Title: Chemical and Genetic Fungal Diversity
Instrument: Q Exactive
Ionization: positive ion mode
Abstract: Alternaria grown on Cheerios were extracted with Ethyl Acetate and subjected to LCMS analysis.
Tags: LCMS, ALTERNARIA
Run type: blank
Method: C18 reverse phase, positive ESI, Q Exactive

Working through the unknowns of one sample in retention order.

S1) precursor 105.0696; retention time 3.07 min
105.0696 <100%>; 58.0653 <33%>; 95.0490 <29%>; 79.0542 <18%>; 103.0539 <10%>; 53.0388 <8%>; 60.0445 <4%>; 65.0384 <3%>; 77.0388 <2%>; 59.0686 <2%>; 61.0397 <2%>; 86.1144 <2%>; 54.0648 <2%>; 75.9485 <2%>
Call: Composition C8H9+; not identified further.

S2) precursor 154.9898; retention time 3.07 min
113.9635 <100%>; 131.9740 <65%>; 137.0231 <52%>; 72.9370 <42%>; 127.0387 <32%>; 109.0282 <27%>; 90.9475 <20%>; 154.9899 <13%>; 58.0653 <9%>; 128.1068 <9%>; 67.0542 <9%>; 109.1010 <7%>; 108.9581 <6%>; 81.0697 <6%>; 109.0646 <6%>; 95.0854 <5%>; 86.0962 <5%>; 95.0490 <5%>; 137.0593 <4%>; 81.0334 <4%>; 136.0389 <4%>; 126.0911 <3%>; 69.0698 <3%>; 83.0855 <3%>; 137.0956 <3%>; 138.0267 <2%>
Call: Probably not a sample metabolite as such: iron adduct ion, FeC4H7N2O+. Estimated probability 0.93.

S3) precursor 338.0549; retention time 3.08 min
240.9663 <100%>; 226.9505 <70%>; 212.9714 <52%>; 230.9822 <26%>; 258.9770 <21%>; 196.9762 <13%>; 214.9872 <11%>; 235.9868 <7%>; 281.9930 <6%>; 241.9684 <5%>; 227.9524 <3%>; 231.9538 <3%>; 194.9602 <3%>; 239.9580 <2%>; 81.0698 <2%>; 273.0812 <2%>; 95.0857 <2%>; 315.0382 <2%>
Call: Likely inorganic or metal-containing ion. Estimated probability 0.80.

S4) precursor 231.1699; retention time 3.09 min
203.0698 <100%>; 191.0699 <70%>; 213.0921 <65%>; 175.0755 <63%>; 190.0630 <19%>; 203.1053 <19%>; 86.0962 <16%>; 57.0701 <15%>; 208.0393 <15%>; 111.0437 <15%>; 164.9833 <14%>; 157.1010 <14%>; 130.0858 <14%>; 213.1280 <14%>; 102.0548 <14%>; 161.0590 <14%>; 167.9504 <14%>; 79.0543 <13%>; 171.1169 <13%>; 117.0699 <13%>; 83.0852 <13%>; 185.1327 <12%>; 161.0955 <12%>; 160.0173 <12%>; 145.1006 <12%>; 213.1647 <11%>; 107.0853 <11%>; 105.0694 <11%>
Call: Best ion formula, uncertain: C11H23N2O3+. A better scan would help confirm this.

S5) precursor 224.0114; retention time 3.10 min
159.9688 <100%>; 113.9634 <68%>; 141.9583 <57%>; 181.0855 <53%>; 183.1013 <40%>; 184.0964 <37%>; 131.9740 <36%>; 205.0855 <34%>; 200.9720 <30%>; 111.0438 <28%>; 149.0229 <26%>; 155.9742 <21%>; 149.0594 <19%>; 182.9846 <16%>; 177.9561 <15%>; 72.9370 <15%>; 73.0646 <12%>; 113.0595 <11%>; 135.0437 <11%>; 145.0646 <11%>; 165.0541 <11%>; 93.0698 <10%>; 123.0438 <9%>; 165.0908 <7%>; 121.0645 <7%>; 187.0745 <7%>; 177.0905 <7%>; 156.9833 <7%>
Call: Probably not a sample metabolite as such: iron adduct ion, FeC7H10N3O2+. Estimated probability 0.90.

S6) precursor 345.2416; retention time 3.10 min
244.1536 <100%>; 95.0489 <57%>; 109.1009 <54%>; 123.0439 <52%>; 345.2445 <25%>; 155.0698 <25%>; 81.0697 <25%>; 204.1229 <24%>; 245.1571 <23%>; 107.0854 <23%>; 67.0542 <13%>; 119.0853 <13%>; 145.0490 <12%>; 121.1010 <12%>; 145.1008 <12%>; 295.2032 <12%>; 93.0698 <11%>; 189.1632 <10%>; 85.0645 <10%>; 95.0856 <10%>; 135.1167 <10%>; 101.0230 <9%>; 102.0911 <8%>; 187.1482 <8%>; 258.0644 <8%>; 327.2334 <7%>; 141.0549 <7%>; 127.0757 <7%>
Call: Composition C22H33O3+; not identified further. Likely class: Prenol lipids. Estimated probability 0.93.
Annotated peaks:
  67.0542 = C5H7+
  81.0697 = C6H9+
  85.0645 = C5H9O+
  93.0698 = C7H9+
  95.0489 = C6H7O+
  95.0856 = C7H11+
  101.0230 = C4H5O3+
  107.0854 = C8H11+
  109.1009 = C8H13+
  119.0853 = C9H11+
  121.1010 = C9H13+
  123.0439 = C7H7O2+
  127.0757 = C7H11O2+
  135.1167 = C10H15+
  141.0549 = C7H9O3+
  145.1008 = C11H13+
  155.0698 = C8H11O3+ (C14H22 lost)
  187.1482 = C14H19+ (C8H14O3 lost)
  189.1632 = C14H21+ (C8H12O3 lost)
  345.2445 = C22H33O3+ (precursor)

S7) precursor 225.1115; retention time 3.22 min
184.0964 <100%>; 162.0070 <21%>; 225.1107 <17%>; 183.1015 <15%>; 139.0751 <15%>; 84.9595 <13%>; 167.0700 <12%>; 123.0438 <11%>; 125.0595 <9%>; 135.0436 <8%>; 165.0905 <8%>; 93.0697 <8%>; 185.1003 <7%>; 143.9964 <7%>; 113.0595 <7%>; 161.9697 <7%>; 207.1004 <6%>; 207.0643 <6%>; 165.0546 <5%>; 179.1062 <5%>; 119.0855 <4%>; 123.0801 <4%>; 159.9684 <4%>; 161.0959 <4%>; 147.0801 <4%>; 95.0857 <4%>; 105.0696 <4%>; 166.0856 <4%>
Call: C12H17O4+; most likely C12H16O4 as [M+H]+. No structure assigned. Some main peaks are unassigned, so the spectrum may be mixed.

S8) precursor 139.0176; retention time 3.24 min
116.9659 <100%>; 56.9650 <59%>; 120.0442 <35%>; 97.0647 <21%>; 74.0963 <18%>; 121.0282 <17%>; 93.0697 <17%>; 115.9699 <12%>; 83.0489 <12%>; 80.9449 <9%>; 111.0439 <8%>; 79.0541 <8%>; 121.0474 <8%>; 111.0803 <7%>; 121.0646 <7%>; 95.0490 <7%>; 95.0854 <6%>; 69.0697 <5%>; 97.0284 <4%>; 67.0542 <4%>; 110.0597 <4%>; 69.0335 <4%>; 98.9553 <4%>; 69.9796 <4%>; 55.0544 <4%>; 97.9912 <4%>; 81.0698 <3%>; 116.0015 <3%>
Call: No confident match or formula.
